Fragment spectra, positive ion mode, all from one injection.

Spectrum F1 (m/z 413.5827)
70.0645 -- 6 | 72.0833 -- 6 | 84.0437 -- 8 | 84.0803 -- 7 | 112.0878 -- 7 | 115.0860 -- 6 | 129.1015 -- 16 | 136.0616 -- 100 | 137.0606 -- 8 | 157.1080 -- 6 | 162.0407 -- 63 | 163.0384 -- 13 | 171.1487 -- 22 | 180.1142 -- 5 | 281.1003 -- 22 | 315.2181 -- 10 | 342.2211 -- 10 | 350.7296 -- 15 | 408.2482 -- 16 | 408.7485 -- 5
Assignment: By mass alone: 115.0860 C5H11N2O+, 84.0803 C5H10N+, 84.0437 C4H6NO+, 70.0645 C4H8N+. Elutes at 2.2 min.

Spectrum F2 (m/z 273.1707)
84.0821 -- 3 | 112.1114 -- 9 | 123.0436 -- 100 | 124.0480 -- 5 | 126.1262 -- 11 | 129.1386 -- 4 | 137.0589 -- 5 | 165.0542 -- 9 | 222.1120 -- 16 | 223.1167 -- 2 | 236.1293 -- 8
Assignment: By mass alone: 126.1262 C8H16N+, 112.1114 C7H14N+. Candidate ion formulas, none certain: C15H21N4O+ (score 0.49, explains 57%). Elutes at 2.2 min.

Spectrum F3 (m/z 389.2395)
72.0820 -- 11 | 84.0447 -- 2 | 86.0969 -- 23 C5H12N+ | 114.0928 -- 4 | 115.0931 -- 2 | 141.1003 -- 3 | 147.0422 -- 2 | 159.1127 -- 100 C7H15N2O2+ | 160.1161 -- 7 | 173.1274 -- 16 C8H17N2O2+ | 174.1307 -- 2 | 183.1114 -- 19 C9H15N2O2+ | 187.1054 -- 22 | 189.1226 -- 19 C8H17N2O3+ | 190.1264 -- 2 | 201.1238 -- 18 C9H17N2O3+ (loss of C8H16N2O3) | 207.0639 -- 3 | 258.1439 -- 2 | 276.1548 -- 5 C11H22N3O5+ (loss of C6H11NO) | 282.1865 -- 2
Assignment: Likely formula C17H32N4O6 ([M+H]+, ion C17H33N4O6+). Likely class: Polypeptides. (p = 0.82). Elutes at 2.2 min.
Chance of each structure for C17H32N4O6 [M+H]+: CCC(C)C(NC(=O)C(N)CO)C(=O)NC(C(=O)NC(C)C(=O)O)C(C)C 0.10; CC(C)CC(N)C(=O)NC(CO)C(=O)NC(C(=O)NC(C)C(=O)O)C(C)C (in silico) 0.05; CCC(C)C(N)C(=O)NC(CO)C(=O)NC(C(=O)NC(C)C(=O)O)C(C)C (in silico) 0.03; not listed 0.82

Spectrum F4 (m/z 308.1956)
70.0650 -- 7 C4H8N+ | 72.0814 -- 8 C4H10N+ | 84.0447 -- 25 C4H6NO+ | 84.0807 -- 38 C5H10N+ | 86.0960 -- 24 C5H12N+ | 101.0697 -- 6 C4H9N2O+ | 112.0861 -- 16 C5H10N3+ (loss of C11H16O3) | 120.0804 -- 8 | 129.0650 -- 13 C5H9N2O2+ (loss of C11H17NO) | 129.1014 -- 100 | 130.1044 -- 5 | 141.0995 -- 7 | 146.0273 -- 16 | 147.0433 -- 9 C9H7O2+ (loss of C7H19N3O) | 151.0845 -- 5 | 152.1061 -- 6 C9H14NO+ (loss of C7H12N2O2) | 152.1413 -- 6 | 157.1080 -- 9 | 169.0965 -- 9 C8H13N2O2+ (loss of C8H13NO) | 169.1340 -- 6 C9H17N2O+ (loss of C7H9NO2) | 171.1518 -- 6 | 186.1254 -- 20 | 196.1435 -- 30 C10H18N3O+ (loss of C6H8O2) | 197.1272 -- 23 C10H17N2O2+ (loss of C6H9NO) | 197.1588 -- 5 | 281.2027 -- 7 | 283.1452 -- 6
Assignment: Ion formula probably C16H26N3O3+. The call may need more than this one scan. (p = 0.57). Elutes at 2.2 min.

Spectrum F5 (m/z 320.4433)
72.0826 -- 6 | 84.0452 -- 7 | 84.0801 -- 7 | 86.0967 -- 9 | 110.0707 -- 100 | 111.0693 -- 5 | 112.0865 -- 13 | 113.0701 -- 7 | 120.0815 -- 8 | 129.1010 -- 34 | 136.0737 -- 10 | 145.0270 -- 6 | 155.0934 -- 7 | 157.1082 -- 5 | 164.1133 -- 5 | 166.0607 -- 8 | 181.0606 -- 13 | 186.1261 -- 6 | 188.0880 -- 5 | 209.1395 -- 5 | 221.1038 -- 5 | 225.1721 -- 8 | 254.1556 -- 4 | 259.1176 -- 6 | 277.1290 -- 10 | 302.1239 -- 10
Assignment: By mass alone: 86.0967 C5H12N+, 84.0801 C5H10N+, 84.0452 C4H6NO+. Elutes at 2.3 min.

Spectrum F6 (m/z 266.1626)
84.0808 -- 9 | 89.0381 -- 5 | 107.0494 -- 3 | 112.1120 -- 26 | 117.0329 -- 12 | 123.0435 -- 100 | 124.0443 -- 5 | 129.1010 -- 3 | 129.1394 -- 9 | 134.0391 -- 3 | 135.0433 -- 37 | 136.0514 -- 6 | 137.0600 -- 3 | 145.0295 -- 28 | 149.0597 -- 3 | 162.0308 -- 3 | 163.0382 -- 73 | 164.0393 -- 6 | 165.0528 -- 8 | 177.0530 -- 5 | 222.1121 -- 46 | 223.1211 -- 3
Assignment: By mass alone: 129.1394 C7H17N2+, 112.1120 C7H14N+, 89.0381 C7H5+, 84.0808 C5H10N+. Elutes at 2.3 min.

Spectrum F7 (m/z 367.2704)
83.0504 -- 14 | 84.0798 -- 8 C5H10N+ | 86.0938 -- 5 | 112.1115 -- 28 C7H14N+ | 120.0801 -- 5 | 123.0433 -- 18 C7H7O2+ | 129.1011 -- 6 | 129.1375 -- 35 C7H17N2+ | 136.0708 -- 5 C3H10N3O3+ | 141.0168 -- 10 | 157.0860 -- 8 C8H13O3+ | 165.0547 -- 17 C9H9O3+ | 173.1317 -- 6 C13H17+ (loss of C6H18N4O3) | 222.1120 -- 100 C12H16NO3+ (loss of C7H19N3) | 223.1147 -- 9 | 224.1313 -- 5 | 293.1851 -- 26 C16H25N2O3+ (loss of C3H10N2) | 367.2695 -- 7 precursor
Assignment: [M+H]+ of C19H34N4O3; a weak lead is NCCCNCCCCNCCCNC(=O)CCc1ccc(O)c(O)c1 or something close to it. (p = 0.53). Elutes at 2.3 min.
Chance of each structure for C19H34N4O3 [M+H]+: NCCCNCCCCNCCCNC(=O)CCc1ccc(O)c(O)c1 0.48; NCCCNCCCCN(CCCN)C(=O)CCc1ccc(O)c(O)c1 0.05; not listed 0.47

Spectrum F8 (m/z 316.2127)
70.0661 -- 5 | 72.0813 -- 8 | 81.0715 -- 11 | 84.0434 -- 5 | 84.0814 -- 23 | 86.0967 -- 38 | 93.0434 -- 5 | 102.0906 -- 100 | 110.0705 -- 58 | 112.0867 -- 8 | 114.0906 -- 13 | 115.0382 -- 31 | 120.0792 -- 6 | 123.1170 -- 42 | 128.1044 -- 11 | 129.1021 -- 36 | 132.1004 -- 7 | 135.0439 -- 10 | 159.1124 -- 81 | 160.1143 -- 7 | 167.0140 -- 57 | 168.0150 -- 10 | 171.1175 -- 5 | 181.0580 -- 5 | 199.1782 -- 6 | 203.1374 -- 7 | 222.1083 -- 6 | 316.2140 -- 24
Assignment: The ion is C16H30NO5+. A better scan would help confirm this. Elutes at 2.3 min.

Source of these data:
Source: Solanum tuberosum
MS platform: maXis
Preparation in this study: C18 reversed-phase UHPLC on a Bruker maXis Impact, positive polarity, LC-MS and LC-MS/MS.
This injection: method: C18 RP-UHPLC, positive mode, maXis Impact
Project: Food potato 2018
